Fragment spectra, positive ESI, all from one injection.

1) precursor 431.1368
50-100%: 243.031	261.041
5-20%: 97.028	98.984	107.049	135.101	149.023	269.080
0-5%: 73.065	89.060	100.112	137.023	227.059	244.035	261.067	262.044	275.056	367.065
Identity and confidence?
Small ions: 135.101 C6H15O3+, 107.049 C7H7O+, 97.028 C5H5O2+. Candidate ion formulas, none certain: C22H24ClN2O5+ (score 0.12, explains 94%). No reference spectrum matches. RT = 9.4 min

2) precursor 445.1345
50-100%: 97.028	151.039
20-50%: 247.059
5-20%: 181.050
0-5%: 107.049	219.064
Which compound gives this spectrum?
Best ion formula, uncertain: C19H25O12+. Class: Tannins. RT = 9.5 min.
Peaks: 97.028: C5H5O2+ | 151.039: C8H7O3+ | 181.050: C9H9O4+ | 247.059: C13H11O5+

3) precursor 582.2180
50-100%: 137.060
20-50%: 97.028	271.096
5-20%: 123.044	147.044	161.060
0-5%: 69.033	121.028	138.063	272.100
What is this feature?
Best ion formula, uncertain: C27H36NO13+. RT = 9.6 min.
Peaks: 97.028: C5H5O2+ | 121.028: C7H5O2+ | 123.044: C7H7O2+ | 137.060: C8H9O2+ | 147.044: C9H7O2+ | 161.060: C10H9O2+ | 271.096: C16H15O4+

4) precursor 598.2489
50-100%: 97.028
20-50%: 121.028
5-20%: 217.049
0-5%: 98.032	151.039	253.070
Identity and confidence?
Best ion formula, uncertain: C28H40NO13+. RT = 9.4 min.
Peaks: 97.028: C5H5O2+ | 121.028: C7H5O2+ | 217.049: C12H9O4+

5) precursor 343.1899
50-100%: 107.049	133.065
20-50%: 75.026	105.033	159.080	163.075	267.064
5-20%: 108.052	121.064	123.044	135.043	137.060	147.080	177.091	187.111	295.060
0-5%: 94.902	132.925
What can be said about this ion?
Ion C21H27O4+, likely [M+H]+ of C21H26O4; structure open. RT = 9.6 min.
Peaks: 105.033: C7H5O+ | 107.049: C7H7O+ | 121.064: C8H9O+ | 123.044: C7H7O2+ | 133.065: C9H9O+ | 135.043: C8H7O2+ | 137.060: C8H9O2+ | 147.080: C10H11O+ | 159.080: C11H11O+ | 163.075: C10H11O2+ | 177.091: C11H13O2+ | 187.111: C13H15O+

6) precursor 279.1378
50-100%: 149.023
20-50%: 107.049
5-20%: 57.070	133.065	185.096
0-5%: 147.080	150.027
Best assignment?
Best ion formula, uncertain: C19H19O2+. This ion alone may not settle the call. Much of the strong signal is not assigned to this ion. RT = 9.5 min

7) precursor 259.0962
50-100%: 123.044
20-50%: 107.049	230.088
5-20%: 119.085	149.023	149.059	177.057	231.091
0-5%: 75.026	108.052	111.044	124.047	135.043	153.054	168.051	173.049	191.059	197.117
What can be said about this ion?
Ion C15H15O4+, likely [M+H]+ of C15H14O4; structure open. RT = 9.5 min.
Peaks: 107.049: C7H7O+ | 119.085: C9H11+ | 123.044: C7H7O2+ | 149.023: C8H5O3+ | 149.059: C9H9O2+ | 153.054: C8H9O3+
Chance of each structure for C15H14O4 [M+H]+: Demethylvestitol, Oc1ccc(C2COc3cc(O)ccc3C2)c(O)c1 15% | 3'-Hydroxyequol, Oc1ccc2c(c1)OCC(c1ccc(O)c(O)c1)C2 5% | Guibourtinidol, Oc1ccc(C2Oc3cc(O)ccc3CC2O)cc1 3% | none of these 77%

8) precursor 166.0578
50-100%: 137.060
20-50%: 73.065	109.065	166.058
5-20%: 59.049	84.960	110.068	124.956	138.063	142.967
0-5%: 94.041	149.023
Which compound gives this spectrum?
Composition C9H9O3+; not identified further. The selected precursor is its M+1 isotope peak. RT = 9.6 min

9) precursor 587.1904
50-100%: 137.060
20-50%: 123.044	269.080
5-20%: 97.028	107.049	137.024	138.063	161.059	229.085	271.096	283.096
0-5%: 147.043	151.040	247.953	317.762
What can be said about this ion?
Small ions: 123.044 C7H7O2+. Candidate ion formulas, none certain: C21H35N2O17+ (score 0.10, explains 93%). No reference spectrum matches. RT = 9.6 min

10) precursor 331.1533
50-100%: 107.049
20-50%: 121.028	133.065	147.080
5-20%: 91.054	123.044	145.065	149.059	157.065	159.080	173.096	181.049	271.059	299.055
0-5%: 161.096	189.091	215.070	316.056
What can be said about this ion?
Ion C19H23O5+, likely [M+H]+ of C19H22O5; structure open. RT = 9.6 min.
Peaks: 91.054: C7H7+ | 107.049: C7H7O+ | 121.028: C7H5O2+ | 123.044: C7H7O2+ | 133.065: C9H9O+ | 145.065: C10H9O+ | 147.080: C10H11O+ | 149.059: C9H9O2+ | 157.065: C11H9O+ | 159.080: C11H11O+ | 161.096: C11H13O+ | 173.096: C12H13O+ | 181.049: C9H9O4+
Chance of each structure for C19H22O5 [M+H]+: Oc1ccc(CCC2CCC(O)C(O)(c3ccc(O)cc3)O2)cc1 7% | Oc1ccc(CCC2CC(O)C(O)C(c3ccc(O)cc3)O2)cc1 4% | none of these 89%

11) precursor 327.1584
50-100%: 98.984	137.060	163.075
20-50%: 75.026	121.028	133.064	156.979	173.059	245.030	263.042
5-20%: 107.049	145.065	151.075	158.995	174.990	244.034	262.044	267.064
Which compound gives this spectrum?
Composition C20H23O4+; not identified further. RT = 9.4 min.
Peaks: 107.049: C7H7O+ | 121.028: C7H5O2+ | 133.064: C9H9O+ | 137.060: C8H9O2+ | 145.065: C10H9O+ | 151.075: C9H11O2+ | 163.075: C10H11O2+ | 173.059: C11H9O2+
Chance of each structure for C20H26O6 [M+H-2H2O]+: Secoisolariciresinol, COc1cc(CC(CO)C(CO)Cc2ccc(O)c(OC)c2)ccc1O 20% | none of these 80%

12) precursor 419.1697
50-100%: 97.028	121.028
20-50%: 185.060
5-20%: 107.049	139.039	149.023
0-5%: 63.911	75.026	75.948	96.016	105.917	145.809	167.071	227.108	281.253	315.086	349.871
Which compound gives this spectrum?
Best ion formula, uncertain: C22H27O8+. RT = 9.5 min.
Peaks: 97.028: C5H5O2+ | 107.049: C7H7O+ | 121.028: C7H5O2+ | 139.039: C7H7O3+ | 149.023: C8H5O3+ | 185.060: C12H9O2+
Chance of each structure for C22H26O8 [M+H]+: syringaresinol, COc1cc(C2OCC3C(c4cc(OC)c(O)c(OC)c4)OCC23)cc(OC)c1O 20% | none of these 80%

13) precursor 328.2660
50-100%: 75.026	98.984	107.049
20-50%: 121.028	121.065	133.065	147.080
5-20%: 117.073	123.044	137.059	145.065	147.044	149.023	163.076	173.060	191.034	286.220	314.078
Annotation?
Small ions: 123.044 C7H7O2+, 121.065 C8H9O+, 107.049 C7H7O+. No formula scored well. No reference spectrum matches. RT = 9.5 min

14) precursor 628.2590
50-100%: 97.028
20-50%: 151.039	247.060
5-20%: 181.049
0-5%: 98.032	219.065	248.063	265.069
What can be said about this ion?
Candidate ion formulas, none certain: C29H42NO14+ (score 0.77, explains 91%). Top candidate: [M+NH4]+ of C29H38O14. Assuming C29H42NO14+: assigned ions: 247.060 C13H11O5+, 181.049 C9H9O4+, 151.039 C8H7O3+, 97.028 C5H5O2+. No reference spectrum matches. RT = 9.5 min

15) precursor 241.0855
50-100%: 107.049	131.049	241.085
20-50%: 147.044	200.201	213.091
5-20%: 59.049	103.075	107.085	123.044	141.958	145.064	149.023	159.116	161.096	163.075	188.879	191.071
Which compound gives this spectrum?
[M+H]+ of C15H12O3, probably Phenoxodiol, Oc1ccc(C2=Cc3ccc(O)cc3OC2)cc1. RT = 9.4 min.
Peaks: 59.049: C3H7O+ | 107.049: C7H7O+ | 123.044: C7H7O2+ | 131.049: C9H7O+ | 145.064: C10H9O+ (C5H4O2 lost) | 147.044: C9H7O2+ (*C1=Cc2ccc(O)cc2OC1) | 149.023: C8H5O3+ (C7H8 lost) | 191.071: C11H11O3+ (C4H2 lost) | 213.091: C14H13O2+ (CO lost) | 241.085: precursor
Chance of each structure for C15H12O3 [M+H]+: Phenoxodiol, Oc1ccc(C2=Cc3ccc(O)cc3OC2)cc1 72% | none of these 28%

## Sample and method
The study covers: Aspergillaceae sp., Meruliaceae sp.
Instrument: Q Exactive Plus
Preparation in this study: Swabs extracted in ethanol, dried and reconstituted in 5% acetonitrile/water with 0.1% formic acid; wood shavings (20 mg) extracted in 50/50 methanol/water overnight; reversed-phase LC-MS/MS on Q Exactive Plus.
Material: unwetted wood shavings
Extract: 50/50 methanol/water
Study: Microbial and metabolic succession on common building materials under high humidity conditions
Keywords: metabolomics, built environment, wood
MassIVE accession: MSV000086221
